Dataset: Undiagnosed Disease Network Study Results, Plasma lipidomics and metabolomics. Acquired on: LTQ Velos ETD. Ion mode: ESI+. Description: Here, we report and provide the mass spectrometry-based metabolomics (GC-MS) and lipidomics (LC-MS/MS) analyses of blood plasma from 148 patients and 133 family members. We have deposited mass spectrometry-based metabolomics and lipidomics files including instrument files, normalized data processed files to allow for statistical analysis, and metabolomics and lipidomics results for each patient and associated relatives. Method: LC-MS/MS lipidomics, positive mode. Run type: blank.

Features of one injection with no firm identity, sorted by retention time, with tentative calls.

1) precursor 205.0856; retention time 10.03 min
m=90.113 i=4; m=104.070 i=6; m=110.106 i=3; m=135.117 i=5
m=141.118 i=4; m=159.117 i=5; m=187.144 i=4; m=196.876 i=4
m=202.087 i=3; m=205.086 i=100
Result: Ion formula probably C12H13O3+. A better scan would help confirm this.

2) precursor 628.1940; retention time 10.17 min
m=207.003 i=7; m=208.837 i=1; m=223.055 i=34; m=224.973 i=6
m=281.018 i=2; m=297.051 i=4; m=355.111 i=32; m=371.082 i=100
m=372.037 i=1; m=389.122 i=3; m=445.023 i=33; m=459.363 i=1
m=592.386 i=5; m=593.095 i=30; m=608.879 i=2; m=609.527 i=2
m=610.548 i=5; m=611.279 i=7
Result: Likely siloxane background ion. A better scan would help confirm this. Confidence 0.93.

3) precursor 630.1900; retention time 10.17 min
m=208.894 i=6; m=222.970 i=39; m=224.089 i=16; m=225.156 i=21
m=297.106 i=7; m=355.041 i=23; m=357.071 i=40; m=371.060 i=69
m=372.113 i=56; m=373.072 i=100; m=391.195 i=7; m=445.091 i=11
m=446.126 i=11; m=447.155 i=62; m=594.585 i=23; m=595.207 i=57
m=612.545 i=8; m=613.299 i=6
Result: Formula candidates: C27H33N3NaO13+ (score 0.08, explains 77%).

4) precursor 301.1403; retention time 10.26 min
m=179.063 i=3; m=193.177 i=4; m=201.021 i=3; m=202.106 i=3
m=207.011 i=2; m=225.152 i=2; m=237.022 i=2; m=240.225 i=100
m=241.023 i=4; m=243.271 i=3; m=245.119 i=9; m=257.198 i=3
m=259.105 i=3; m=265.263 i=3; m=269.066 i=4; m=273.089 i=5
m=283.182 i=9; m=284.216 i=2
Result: Ion formula C16H22NaO4+; adduct and structure open. This ion alone may not settle the call.

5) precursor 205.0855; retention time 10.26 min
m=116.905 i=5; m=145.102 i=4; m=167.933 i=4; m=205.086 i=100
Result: Ion formula probably C12H13O3+. A better scan would help confirm this.

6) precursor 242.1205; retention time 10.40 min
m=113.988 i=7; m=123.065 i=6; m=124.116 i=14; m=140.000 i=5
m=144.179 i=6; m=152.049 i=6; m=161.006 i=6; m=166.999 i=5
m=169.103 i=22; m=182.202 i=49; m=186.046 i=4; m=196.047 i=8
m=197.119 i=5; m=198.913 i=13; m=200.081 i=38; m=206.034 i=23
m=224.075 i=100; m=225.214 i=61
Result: Ion formula probably C12H20NO2S+. A better scan would help confirm this. Some main peaks are unassigned, so the spectrum may be mixed.

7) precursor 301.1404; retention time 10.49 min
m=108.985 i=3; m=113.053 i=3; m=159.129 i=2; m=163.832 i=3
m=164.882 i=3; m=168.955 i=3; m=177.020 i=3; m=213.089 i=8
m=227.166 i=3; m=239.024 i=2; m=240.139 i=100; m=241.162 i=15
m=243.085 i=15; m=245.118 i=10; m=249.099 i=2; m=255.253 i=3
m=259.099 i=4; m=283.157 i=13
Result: Ion formula C16H22NaO4+; adduct and structure open. This ion alone may not settle the call.

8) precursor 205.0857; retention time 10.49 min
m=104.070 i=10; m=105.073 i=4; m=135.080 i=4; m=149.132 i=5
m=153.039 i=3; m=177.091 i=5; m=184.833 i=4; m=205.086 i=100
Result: Mass differences fit CO to 177.091. Ion formula probably C12H13O3+. A better scan would help confirm this.

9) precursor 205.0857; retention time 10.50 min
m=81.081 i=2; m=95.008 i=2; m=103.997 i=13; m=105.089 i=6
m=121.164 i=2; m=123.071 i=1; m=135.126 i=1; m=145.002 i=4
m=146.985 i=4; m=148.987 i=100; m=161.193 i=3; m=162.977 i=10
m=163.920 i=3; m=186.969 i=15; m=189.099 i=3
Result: Ion formula probably C12H13O3+. A better scan would help confirm this. Some main peaks are unassigned, so the spectrum may be mixed.

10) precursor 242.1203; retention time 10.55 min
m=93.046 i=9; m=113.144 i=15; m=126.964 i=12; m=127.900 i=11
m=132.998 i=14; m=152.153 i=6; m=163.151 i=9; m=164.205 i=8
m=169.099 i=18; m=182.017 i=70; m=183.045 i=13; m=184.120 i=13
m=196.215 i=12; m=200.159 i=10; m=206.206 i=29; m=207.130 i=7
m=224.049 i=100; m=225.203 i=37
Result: Ion formula probably C12H20NO2S+. A better scan would help confirm this. Some main peaks are unassigned, so the spectrum may be mixed.

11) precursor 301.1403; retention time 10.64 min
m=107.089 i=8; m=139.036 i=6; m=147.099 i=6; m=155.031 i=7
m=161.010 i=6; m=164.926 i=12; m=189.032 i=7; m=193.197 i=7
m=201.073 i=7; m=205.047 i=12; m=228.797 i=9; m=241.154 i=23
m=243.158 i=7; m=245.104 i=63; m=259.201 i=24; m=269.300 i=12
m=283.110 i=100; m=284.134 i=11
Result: Ion formula probably C16H22NaO4+. A better scan would help confirm this.

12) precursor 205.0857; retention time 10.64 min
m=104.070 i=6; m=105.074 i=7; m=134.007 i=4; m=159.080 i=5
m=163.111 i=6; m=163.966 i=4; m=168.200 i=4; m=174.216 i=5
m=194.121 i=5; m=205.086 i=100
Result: Mass differences fit CH2O2 to 159.080. Ion formula probably C12H13O3+. A better scan would help confirm this.

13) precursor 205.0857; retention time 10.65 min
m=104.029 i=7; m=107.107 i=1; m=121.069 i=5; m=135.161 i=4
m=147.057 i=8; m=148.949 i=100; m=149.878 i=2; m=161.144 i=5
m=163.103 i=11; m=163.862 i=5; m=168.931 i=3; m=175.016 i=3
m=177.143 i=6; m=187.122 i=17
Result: Ion formula probably C12H13O3+. A better scan would help confirm this. Some main peaks are unassigned, so the spectrum may be mixed.

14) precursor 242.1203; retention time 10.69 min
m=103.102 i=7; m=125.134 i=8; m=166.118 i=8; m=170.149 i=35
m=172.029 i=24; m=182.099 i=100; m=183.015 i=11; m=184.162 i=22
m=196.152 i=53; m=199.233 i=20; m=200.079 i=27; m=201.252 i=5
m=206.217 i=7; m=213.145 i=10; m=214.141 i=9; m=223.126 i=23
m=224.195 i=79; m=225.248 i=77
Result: Mass differences fit C2H4O2 to 182.099. Ion formula probably C12H20NO2S+. Some main peaks are unassigned, so the spectrum may be mixed.

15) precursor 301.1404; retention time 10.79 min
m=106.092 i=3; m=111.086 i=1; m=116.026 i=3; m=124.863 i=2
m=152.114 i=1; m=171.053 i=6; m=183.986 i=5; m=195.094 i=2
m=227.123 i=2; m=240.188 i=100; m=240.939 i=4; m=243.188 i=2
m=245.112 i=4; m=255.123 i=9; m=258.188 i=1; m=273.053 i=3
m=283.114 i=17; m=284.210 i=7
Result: Ion formula probably C16H22NaO4+. A better scan would help confirm this. Some main peaks are unassigned, so the spectrum may be mixed.

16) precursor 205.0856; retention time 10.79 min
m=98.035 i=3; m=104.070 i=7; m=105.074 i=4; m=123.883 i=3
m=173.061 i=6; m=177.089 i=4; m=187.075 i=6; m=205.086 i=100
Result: Mass differences fit H2O to 187.075. Ion formula probably C12H13O3+. A better scan would help confirm this.

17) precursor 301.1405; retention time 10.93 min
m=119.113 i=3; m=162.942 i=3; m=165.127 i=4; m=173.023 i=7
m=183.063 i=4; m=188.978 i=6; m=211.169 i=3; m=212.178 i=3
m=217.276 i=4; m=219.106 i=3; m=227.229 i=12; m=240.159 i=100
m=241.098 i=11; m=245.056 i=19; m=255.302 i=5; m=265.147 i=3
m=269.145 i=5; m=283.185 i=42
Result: Ion formula probably C16H22NaO4+. A better scan would help confirm this.

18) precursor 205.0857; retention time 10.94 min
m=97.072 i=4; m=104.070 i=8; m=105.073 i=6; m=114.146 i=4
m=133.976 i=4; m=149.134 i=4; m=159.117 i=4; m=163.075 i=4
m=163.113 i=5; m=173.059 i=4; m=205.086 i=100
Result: Mass differences fit CH4O to 173.059, C2H2O to 163.075. Ion formula probably C12H13O3+. A better scan would help confirm this.

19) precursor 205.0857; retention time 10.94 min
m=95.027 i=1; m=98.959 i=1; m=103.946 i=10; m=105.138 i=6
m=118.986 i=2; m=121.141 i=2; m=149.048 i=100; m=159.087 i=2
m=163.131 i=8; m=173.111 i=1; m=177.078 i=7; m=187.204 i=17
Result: Likely siloxane background ion. A better scan would help confirm this. Confidence 0.93.

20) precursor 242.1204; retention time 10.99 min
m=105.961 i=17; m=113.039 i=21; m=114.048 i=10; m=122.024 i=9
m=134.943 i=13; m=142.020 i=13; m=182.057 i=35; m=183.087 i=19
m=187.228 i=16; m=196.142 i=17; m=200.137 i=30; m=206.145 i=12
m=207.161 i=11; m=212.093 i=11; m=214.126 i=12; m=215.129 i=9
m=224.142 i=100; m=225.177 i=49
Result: Mass differences fit CO to 214.126, HCl to 206.145.

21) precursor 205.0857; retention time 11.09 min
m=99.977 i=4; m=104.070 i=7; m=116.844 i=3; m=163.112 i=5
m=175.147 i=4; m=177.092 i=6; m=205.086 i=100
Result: Mass differences fit CO to 177.092. Ion formula probably C12H13O3+. A better scan would help confirm this.

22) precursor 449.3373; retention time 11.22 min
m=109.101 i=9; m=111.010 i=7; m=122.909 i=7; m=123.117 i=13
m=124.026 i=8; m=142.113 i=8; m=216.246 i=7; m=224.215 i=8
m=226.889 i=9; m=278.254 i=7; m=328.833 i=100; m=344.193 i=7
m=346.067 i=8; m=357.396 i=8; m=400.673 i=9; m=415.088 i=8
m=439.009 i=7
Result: Ion formula probably C26H45N2O4+. A better scan would help confirm this.

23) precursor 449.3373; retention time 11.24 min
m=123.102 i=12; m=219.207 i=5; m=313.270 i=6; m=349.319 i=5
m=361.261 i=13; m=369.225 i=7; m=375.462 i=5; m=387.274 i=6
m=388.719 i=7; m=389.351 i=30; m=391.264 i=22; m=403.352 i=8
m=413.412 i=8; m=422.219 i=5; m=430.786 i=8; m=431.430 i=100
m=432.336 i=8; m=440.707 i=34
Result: Ion formula probably C26H45N2O4+. A better scan would help confirm this. Some main peaks are unassigned, so the spectrum may be mixed.

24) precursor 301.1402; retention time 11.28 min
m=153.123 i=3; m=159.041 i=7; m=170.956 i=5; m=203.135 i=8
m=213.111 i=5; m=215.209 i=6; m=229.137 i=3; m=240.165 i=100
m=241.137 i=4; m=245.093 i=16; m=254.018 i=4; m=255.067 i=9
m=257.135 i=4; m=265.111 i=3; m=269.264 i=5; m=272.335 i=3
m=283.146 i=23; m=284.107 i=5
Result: Ion formula C16H22NaO4+; adduct and structure open. This ion alone may not settle the call.

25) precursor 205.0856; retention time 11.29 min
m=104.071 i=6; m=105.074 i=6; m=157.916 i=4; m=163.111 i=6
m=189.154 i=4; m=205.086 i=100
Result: Ion formula probably C12H13O3+. A better scan would help confirm this.
